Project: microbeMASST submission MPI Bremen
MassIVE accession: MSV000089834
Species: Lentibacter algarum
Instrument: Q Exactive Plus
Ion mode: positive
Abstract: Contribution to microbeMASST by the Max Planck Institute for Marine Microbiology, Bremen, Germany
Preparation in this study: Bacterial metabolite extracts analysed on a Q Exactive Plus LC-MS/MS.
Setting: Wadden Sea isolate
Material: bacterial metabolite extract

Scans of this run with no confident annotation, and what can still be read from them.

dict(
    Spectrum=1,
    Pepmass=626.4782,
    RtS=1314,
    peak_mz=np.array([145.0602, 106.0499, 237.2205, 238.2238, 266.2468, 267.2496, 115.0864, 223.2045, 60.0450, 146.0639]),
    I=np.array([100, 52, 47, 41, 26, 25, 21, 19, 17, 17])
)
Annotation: C35H65N2O7+; most likely C35H64N2O7 as [M+H]+. No structure assigned. Likely class: Carboxylic acids and derivatives. What was isolated is the M+1 isotope of that ion. (p = 0.92)

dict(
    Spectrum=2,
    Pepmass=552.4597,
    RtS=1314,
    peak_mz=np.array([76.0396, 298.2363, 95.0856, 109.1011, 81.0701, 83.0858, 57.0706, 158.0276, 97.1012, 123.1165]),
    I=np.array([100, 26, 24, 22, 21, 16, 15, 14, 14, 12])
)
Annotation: C33H62NO5+; most likely C33H61NO5 as [M+H]+. No structure assigned. (p = 0.98).
Ranked candidates for C33H61NO5 [M+H]+: 2-[8-[(Z)-hexadec-9-enoyl]oxypentadecanoylamino]acetic acid, CCCCCCC=CCCCCCCCC(=O)OC(CCCCCCC)CCCCCCC(=O)NCC(=O)O, p=6%; 2-[8-[(Z)-pentadec-9-enoyl]oxyhexadecanoylamino]acetic acid, CCCCCC=CCCCCCCCC(=O)OC(CCCCCCCC)CCCCCCC(=O)NCC(=O)O, p=4%; not listed, p=90%

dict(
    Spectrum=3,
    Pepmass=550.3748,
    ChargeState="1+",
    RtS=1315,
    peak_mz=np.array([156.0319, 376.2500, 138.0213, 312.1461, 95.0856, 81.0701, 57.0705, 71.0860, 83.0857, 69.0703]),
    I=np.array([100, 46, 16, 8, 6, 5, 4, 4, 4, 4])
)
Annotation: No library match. Candidate ion formulas, none certain: C28H56NO7S+ (score 0.19, explains 96%). Fragments with one fitting formula: 95.0856 C7H11+, 81.0701 C6H9+.

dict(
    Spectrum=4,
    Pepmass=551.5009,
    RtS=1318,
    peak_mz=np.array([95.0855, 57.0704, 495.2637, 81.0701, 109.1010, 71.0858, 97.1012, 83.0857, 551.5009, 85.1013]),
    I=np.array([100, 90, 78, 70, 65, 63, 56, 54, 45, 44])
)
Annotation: C35H67O4+; most likely C35H68O5 as [M+H-H2O]+. No structure assigned. Likely class: Glycerolipids. (p = 0.74)

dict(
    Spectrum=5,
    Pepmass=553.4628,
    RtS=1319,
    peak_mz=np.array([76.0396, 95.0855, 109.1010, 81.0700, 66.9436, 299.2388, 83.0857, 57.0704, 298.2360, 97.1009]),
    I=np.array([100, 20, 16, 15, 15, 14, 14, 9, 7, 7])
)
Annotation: Tentatively 2-[7-[(Z)-nonadec-9-enoyl]oxydodecanoylamino]acetic acid, CCCCCCCCCC=CCCCCCCCC(=O)OC(CCCCC)CCCCCC(=O)NCC(=O)O or a related isomer (C33H61NO5, [M+H]+). Likely class: Carboxylic acids and derivatives. What was isolated is the M+1 isotope of that ion. (p = 0.51)

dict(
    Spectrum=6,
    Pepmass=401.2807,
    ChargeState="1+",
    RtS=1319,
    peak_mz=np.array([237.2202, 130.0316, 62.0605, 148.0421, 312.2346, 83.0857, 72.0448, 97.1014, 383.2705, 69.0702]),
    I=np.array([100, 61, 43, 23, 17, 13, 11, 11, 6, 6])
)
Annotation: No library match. Candidate ion formulas, none certain: C21H41N2O3S+ (score 0.84, explains 94%). Top candidate: [M+H]+ of C21H40N2O3S. Fragments with one fitting formula: 83.0857 C6H11+, 72.0448 C3H6NO+, 62.0605 C2H8NO+.

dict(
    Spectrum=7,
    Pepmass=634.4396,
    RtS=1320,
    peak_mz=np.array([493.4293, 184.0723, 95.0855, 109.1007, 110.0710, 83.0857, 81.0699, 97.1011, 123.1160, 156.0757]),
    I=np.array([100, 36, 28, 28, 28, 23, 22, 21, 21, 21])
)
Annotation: Composition C33H65NO8P+; not identified further. Likely class: Glycerophospholipids. (p = 0.99)

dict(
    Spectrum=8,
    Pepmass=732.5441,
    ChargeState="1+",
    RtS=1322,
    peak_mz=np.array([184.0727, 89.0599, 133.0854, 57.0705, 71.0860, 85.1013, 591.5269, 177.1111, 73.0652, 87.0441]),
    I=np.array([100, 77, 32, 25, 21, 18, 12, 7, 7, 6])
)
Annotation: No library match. No formula scored well. Losses from the precursor: C2H8NO4P to 591.5269. Fragments with one fitting formula: 89.0599 C4H9O2+, 71.0860 C5H11+, 57.0705 C4H9+.

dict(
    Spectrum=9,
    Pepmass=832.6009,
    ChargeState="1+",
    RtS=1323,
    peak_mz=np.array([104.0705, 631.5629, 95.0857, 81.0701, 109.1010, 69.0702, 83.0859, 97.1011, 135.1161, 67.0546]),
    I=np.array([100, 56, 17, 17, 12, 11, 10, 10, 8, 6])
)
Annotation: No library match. No formula scored well. Fragments with one fitting formula: 104.0705 C4H10NO2+, 95.0857 C7H11+, 81.0701 C6H9+.

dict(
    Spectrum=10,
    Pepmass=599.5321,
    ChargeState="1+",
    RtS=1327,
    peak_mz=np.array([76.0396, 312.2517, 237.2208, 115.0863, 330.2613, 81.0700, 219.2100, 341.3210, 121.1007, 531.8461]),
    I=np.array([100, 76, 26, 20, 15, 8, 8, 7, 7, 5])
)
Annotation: Tentatively CCCCCCCCCCCCCCC(CC(=O)NCC(=O)O)OC(=O)CCCCCCCCCCCCC(C)C or a related isomer (C35H67NO5, [M+NH4]+). (p = 0.52).
Ranked candidates for C35H67NO5 [M+NH4]+: 2-(8-heptadecanoyloxyhexadecanoylamino)acetic acid, CCCCCCCCCCCCCCCCC(=O)OC(CCCCCCCC)CCCCCCC(=O)NCC(=O)O, p=14%; CCCCCCCCCCCCCCCCC(=O)OC(CCCCCCCCCCCCC)CC(=O)NCC(=O)O (in silico), p=6%; CCCCCCCCCCCCCCC(CC(=O)NCC(=O)O)OC(=O)CCCCCCCCCCCCC(C)C, p=4%; not listed, p=76%

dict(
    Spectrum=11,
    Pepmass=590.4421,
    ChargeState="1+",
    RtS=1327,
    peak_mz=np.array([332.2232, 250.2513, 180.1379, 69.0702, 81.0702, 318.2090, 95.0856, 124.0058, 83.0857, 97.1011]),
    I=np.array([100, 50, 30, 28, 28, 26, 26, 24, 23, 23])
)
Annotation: Composition C32H64NO6S+; not identified further. Likely class: Fatty Acyls. (p = 0.99)

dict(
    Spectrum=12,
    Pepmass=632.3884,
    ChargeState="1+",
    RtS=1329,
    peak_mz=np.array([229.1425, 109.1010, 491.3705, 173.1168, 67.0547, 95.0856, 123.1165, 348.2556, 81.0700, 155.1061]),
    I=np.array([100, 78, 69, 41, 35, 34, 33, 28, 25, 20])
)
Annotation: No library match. No formula scored well. Losses from the precursor: C2H8NO4P to 491.3705. Fragments with one fitting formula: 109.1010 C8H13+, 95.0856 C7H11+, 67.0547 C5H7+.

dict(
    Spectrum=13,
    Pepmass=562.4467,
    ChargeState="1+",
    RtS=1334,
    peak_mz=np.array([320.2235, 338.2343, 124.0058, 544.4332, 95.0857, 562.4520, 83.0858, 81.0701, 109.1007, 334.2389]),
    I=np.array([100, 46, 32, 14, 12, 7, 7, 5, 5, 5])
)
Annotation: C31H64NO5S+; most likely C31H63NO5S as [M+H]+. No structure assigned.

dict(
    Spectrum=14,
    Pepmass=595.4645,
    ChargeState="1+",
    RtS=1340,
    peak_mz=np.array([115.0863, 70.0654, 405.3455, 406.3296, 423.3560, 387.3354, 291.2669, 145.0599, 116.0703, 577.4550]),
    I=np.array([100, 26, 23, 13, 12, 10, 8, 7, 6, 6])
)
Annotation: C34H63N2O6+; most likely C34H62N2O6 as [M+H]+. No structure assigned. (p = 0.78)

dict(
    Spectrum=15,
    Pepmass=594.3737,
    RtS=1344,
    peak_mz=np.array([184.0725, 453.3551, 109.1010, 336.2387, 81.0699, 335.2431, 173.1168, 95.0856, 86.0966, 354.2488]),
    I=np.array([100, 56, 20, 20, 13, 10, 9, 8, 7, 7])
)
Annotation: Ion formula probably C29H57NO9P+. Likely class: Glycerophospholipids. (p = 0.78)

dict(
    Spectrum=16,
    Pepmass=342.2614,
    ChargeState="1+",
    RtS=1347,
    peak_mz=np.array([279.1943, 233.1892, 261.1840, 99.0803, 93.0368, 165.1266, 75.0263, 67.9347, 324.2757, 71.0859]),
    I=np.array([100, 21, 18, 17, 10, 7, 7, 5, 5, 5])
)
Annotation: C19H36NO4+; most likely C19H32O4 as [M+NH4]+. No structure assigned. (p = 0.85)

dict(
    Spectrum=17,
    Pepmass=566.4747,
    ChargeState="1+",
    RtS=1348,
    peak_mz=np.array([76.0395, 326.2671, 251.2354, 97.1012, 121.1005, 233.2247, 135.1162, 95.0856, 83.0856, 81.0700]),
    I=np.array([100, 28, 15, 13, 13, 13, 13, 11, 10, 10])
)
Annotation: Tentatively CCCCCC=CCCCCCCCC(=O)OC(CCCCCCCC)CCCCCCCC(=O)NCC(=O)O or a related isomer (C34H63NO5, [M+H]+). Likely class: Carboxylic acids and derivatives. (p = 0.52).
Ranked candidates for C34H63NO5 [M+H]+: CC(C)CCCCCCCC=CCCC(=O)OC(CCCCCCCCCCCC(C)C)CC(=O)NCC(=O)O, p=21%; CCCCCC=CCCCCCCCC(=O)OC(CCCCCCCC)CCCCCCCC(=O)NCC(=O)O, p=7%; 2-[8-[(Z)-hexadec-9-enoyl]oxyhexadecanoylamino]acetic acid, CCCCCCC=CCCCCCCCC(=O)OC(CCCCCCCC)CCCCCCC(=O)NCC(=O)O, p=3%; not listed, p=69%

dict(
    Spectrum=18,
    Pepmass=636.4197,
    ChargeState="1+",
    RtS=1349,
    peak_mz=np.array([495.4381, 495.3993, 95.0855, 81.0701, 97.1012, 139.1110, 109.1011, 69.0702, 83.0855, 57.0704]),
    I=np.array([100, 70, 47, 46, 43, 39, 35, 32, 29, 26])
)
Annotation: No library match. No formula scored well. Fragments with one fitting formula: 97.1012 C7H13+, 95.0855 C7H11+, 81.0701 C6H9+.

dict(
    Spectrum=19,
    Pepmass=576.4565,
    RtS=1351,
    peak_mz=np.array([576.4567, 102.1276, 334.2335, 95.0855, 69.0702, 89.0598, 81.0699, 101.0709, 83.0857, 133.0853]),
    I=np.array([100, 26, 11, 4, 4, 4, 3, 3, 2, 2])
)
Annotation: Tentatively CC(C)CCCCCCCCCCCC(=O)OC(CCCCCCCCCCC(C)C)CC(=O)NCC(=O)O or a related isomer (C33H63NO5, [M+Na]+). Likely class: Carboxylic acids and derivatives. Another ion of the same compound would help confirm this. (p = 0.52)

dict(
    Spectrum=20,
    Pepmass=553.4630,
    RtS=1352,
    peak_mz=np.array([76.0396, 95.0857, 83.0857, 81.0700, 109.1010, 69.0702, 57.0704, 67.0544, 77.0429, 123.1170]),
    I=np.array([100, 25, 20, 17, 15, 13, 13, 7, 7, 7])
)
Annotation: Tentatively 2-[7-[(Z)-nonadec-9-enoyl]oxydodecanoylamino]acetic acid, CCCCCCCCCC=CCCCCCCCC(=O)OC(CCCCC)CCCCCC(=O)NCC(=O)O or a related isomer (C33H61NO5, [M+H]+). Likely class: Carboxylic acids and derivatives. What was isolated is the M+1 isotope of that ion. (p = 0.51)

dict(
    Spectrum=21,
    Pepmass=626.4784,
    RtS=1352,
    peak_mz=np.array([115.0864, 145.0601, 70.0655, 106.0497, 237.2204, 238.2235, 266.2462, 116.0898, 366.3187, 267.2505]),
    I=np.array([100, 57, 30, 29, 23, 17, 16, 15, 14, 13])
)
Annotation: Tentatively CCCCC=CCCCCCCCC(=O)OC(CCCCCCCC)CCCCCCC(=O)NCC(=O)NC(CO)C(=O)O or a related isomer (C35H64N2O7, [M+H]+). What was isolated is the M+1 isotope of that ion. (p = 0.51)

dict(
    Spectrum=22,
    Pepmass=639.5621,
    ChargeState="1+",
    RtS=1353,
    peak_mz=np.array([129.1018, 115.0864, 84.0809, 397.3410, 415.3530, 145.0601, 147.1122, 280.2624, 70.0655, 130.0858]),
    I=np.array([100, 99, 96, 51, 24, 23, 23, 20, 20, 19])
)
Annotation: Tentatively 5-amino-2-(9-tridecanoyloxyicosanoylamino)pentanoic acid, CCCCCCCCCCCCC(=O)OC(CCCCCCCCCCC)CCCCCCCC(=O)NC(CCCN)C(=O)O or a related isomer (C38H74N2O5, [M+H]+). Likely class: Carboxylic acids and derivatives. (p = 0.51)

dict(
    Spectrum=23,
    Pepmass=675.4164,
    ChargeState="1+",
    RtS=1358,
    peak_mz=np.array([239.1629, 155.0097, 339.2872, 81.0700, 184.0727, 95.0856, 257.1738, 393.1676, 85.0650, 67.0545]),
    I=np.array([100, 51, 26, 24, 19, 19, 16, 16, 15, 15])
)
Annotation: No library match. Candidate ion formulas, none certain: C33H65NaO10P+ (score 0.11, explains 100%). Fragments with one fitting formula: 95.0856 C7H11+, 85.0650 C5H9O+, 81.0700 C6H9+.

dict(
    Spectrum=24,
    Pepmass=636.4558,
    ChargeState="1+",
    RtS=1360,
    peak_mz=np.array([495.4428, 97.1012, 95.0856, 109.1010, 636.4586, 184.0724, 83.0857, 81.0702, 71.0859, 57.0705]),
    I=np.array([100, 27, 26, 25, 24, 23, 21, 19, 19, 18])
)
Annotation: Composition C33H67NO8P+; not identified further. Likely class: Glycerophospholipids. (p = 1.00)

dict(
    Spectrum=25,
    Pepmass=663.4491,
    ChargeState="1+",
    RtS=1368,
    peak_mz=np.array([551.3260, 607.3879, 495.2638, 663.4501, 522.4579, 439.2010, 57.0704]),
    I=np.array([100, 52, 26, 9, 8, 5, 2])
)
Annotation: Likely Tris(2,4-di-tert-butylphenyl)phosphate, CC(C)(C)c1ccc(OP(=O)(Oc2ccc(C(C)(C)C)cc2C(C)(C)C)Oc2ccc(C(C)(C)C)cc2C(C)(C)C)c(C(C)(C)C)c1 or a close isomer (C42H63O4P, [M+H]+). (p = 0.76).
Ranked candidates for C42H63O4P [M+H]+: Tris(2,4-di-tert-butylphenyl)phosphate, CC(C)(C)c1ccc(OP(=O)(Oc2ccc(C(C)(C)C)cc2C(C)(C)C)Oc2ccc(C(C)(C)C)cc2C(C)(C)C)c(C(C)(C)C)c1, p=46%; not listed, p=54%

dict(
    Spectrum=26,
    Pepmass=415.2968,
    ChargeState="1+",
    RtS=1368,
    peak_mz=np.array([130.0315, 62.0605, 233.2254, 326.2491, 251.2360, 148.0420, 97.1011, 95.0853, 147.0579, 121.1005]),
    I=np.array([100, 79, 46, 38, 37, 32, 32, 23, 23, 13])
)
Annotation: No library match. No formula scored well. Fragments with one fitting formula: 97.1011 C7H13+, 95.0853 C7H11+, 62.0605 C2H8NO+.

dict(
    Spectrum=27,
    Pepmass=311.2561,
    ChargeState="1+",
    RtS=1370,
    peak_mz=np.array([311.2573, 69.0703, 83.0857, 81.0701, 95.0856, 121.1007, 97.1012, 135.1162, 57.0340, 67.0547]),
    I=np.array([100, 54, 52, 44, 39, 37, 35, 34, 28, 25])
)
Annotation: A weak lead: MG 16:1, C19H36O4, [M+H-H2O]+. (p = 0.53)

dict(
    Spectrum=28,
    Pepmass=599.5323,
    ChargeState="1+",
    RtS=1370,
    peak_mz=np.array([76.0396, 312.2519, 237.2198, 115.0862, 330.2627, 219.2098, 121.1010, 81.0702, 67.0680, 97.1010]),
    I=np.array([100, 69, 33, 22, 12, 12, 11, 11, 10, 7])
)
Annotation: Tentatively CCCCCCCCCCCCCCC(CC(=O)NCC(=O)O)OC(=O)CCCCCCCCCCCCC(C)C or a related isomer (C35H67NO5, [M+NH4]+). Likely class: Carboxylic acids and derivatives. (p = 0.52).
Ranked candidates for C35H67NO5 [M+NH4]+: 2-(8-heptadecanoyloxyhexadecanoylamino)acetic acid, CCCCCCCCCCCCCCCCC(=O)OC(CCCCCCCC)CCCCCCC(=O)NCC(=O)O, p=14%; CCCCCCCCCCCCCCCCC(=O)OC(CCCCCCCCCCCCC)CC(=O)NCC(=O)O (in silico), p=6%; CCCCCCCCCCCCCCC(CC(=O)NCC(=O)O)OC(=O)CCCCCCCCCCCCC(C)C, p=4%; not listed, p=76%

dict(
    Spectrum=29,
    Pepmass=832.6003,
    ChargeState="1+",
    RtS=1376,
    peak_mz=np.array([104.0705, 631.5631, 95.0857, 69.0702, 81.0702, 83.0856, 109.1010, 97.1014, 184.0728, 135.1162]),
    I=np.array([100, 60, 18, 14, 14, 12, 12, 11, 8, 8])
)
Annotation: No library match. No formula scored well. Fragments with one fitting formula: 104.0705 C4H10NO2+, 95.0857 C7H11+, 69.0702 C5H9+.

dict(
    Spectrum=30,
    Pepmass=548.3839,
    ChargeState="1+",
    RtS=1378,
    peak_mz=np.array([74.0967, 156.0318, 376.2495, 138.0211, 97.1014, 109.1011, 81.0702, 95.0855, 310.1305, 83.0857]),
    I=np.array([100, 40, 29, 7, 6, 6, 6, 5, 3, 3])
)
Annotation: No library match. No formula scored well. Fragments with one fitting formula: 109.1011 C8H13+, 97.1014 C7H13+, 74.0967 C4H12N+.
